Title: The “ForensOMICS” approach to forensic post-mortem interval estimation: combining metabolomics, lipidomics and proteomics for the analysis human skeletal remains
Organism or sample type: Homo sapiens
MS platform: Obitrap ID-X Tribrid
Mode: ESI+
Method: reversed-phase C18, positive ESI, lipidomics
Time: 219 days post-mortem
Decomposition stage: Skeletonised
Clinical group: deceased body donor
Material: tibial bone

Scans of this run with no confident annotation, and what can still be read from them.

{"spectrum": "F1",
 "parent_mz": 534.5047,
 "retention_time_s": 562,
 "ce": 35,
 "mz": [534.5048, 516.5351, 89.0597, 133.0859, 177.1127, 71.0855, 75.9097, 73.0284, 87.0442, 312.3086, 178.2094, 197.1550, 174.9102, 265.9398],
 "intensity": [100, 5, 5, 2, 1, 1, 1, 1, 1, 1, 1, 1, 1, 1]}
Low-mass fragments fit 89.0597 C4H9O2+, 87.0442 C4H7O2+, 73.0284 C3H5O2+, 71.0855 C5H11+. Commonly read as 89.0597 (polyethylene glycol unit), though other structures fit.

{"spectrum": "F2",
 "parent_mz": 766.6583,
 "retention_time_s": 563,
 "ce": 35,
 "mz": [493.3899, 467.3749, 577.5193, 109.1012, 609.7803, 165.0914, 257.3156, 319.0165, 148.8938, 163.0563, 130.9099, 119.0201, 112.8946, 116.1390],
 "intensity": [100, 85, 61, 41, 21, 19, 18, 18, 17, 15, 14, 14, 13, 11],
 "label": ["C30H53O5+", "C28H51O5+", "C37H69O4+", "C8H13+", "", "C10H13O2+", "", "", "", "", "", "", "", ""]}
Best ion formula, uncertain: C46H88NO7+. A better scan would help confirm this. Confidence 0.70.

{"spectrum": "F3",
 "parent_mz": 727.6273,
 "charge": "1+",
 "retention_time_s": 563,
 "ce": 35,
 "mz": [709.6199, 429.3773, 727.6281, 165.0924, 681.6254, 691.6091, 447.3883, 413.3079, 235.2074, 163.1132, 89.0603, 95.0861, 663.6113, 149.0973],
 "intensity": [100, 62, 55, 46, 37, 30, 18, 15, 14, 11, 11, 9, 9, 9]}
Low-mass fragments fit 95.0861 C7H11+, 89.0603 C4H9O2+.

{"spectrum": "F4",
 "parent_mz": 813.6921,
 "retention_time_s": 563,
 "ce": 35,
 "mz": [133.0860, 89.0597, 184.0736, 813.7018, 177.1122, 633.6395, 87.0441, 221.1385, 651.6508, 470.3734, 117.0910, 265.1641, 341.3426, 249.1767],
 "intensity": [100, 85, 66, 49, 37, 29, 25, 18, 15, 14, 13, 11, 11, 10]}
Low-mass fragments fit 117.0910 C6H13O2+, 89.0597 C4H9O2+, 87.0441 C4H7O2+. Commonly read as 89.0597 (polyethylene glycol unit), though other structures fit. The spectrum may be mixed.

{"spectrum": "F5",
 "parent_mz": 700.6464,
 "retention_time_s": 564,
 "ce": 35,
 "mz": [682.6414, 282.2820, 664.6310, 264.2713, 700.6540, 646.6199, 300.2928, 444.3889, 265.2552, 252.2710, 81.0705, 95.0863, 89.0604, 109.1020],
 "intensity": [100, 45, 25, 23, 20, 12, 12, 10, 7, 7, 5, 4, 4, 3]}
Best ion formula, uncertain: C42H86NO6+. This ion alone may not settle the call.

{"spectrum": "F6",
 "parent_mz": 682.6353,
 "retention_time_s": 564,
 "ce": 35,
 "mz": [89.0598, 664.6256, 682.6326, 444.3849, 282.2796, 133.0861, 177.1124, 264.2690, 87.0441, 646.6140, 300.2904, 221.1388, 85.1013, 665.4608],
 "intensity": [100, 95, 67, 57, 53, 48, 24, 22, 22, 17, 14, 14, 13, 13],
 "label": ["", "C42H82NO4+ (H2O lost)", "precursor", "", "C18H36NO+", "", "", "C18H34N+", "C4H7O2+", "C42H80NO3+ (2 H2O lost)", "C18H38NO2+", "", "C6H13+", ""]}
Likely the lipid Cer 42:1;O4 (C42H83NO5, [M+H]+). Confidence 0.88. The spectrum may be mixed.

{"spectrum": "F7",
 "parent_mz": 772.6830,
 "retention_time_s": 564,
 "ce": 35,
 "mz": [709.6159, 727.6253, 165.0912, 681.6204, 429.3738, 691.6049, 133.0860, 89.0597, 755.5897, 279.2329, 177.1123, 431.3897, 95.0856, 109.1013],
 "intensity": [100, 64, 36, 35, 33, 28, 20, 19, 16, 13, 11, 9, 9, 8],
 "label": ["C47H81O4+ (C2H9NO lost)", "C47H83O5+ (C2H7N lost)", "C10H13O2+", "C46H81O3+ (C3H9NO2 lost)", "C29H49O2+", "C47H79O3+ (C2H11NO2 lost)", "", "", "", "C18H31O2+", "", "C29H51O2+", "C7H11+", "C8H13+"]}
Ion C49H90NO5+, likely [M+NH4]+ of C49H86O5; structure open. Confidence 0.78. The spectrum may be mixed.

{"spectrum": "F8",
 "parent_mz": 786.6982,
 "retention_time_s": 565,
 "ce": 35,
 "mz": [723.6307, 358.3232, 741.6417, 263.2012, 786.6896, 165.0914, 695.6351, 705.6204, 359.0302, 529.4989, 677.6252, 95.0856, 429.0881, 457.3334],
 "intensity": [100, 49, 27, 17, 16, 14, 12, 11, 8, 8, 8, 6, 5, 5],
 "label": ["C48H83O4+ (C2H9NO lost)", "C25H42O+•", "C48H85O5+ (C2H7N lost)", "C17H27O2+", "precursor", "C10H13O2+", "C47H83O3+ (C3H9NO2 lost)", "C48H81O3+ (C2H11NO2 lost)", "", "C36H65O2+", "C47H81O2+", "C7H11+", "", ""]}
The ion is C50H92NO5+. A better scan would help confirm this. Confidence 0.92.

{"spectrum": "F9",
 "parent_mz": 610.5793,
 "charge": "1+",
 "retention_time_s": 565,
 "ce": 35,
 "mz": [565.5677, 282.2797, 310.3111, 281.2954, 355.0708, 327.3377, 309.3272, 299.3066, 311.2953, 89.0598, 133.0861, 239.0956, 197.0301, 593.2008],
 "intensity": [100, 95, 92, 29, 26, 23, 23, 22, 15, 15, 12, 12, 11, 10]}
The ion is C38H76NO4+.

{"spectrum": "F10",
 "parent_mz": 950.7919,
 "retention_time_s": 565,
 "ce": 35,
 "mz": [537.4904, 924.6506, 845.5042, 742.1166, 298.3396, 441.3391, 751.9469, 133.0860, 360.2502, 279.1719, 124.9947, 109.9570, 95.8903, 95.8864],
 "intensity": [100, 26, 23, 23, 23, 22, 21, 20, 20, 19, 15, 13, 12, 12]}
Best ion formula, uncertain: C57H109NO7P+. A better scan would help confirm this.

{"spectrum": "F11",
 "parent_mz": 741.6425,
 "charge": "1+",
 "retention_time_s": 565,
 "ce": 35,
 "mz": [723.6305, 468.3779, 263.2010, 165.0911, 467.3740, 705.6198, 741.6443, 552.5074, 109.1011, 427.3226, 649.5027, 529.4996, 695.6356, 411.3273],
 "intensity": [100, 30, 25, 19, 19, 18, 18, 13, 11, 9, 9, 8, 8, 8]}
Best ion formula, uncertain: C44H86NO7+. What was isolated is the M+1 isotope of that ion.

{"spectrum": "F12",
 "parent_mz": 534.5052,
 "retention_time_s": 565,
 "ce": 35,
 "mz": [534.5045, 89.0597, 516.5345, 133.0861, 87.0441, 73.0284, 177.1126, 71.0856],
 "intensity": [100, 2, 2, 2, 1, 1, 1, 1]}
Low-mass fragments fit 89.0597 C4H9O2+, 87.0441 C4H7O2+, 73.0284 C3H5O2+, 71.0856 C5H11+. Commonly read as 89.0597 (polyethylene glycol unit), though other structures fit.

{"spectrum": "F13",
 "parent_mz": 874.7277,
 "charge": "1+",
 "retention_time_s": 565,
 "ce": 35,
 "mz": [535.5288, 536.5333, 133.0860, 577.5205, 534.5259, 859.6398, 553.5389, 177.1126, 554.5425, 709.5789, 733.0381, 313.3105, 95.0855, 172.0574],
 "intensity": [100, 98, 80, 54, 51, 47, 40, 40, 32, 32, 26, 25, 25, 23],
 "label": ["", "", "", "C37H69O4+", "C35H68NO2+", "", "", "", "", "", "", "C20H41O2+", "C7H11+", ""]}
Best ion formula, uncertain: C50H101NO8P+. A better scan would help confirm this. Confidence 0.75.

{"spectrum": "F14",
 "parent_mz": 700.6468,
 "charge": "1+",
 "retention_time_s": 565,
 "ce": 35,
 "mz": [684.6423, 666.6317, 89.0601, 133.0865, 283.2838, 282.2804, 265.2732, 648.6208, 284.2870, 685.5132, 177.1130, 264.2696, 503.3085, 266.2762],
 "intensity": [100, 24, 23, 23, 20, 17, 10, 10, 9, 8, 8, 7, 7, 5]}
Best ion formula, uncertain: C42H86NO6+. A better scan would help confirm this. Much of the strong signal is not assigned to this ion.

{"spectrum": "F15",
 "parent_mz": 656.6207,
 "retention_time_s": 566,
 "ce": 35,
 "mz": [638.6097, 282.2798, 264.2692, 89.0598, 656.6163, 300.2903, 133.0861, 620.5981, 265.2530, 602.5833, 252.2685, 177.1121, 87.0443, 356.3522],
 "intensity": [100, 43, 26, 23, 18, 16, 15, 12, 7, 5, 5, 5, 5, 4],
 "label": ["C40H80NO4+ (H2O lost)", "C18H36NO+", "C18H34N+", "", "precursor", "C18H38NO2+", "", "C40H78NO3+ (2 H2O lost)", "C18H33O+", "", "C17H34N+", "", "C4H7O2+", ""]}
A weak lead: Cer 40:0;O4, C40H81NO5, [M+H]+. Confidence 0.53.
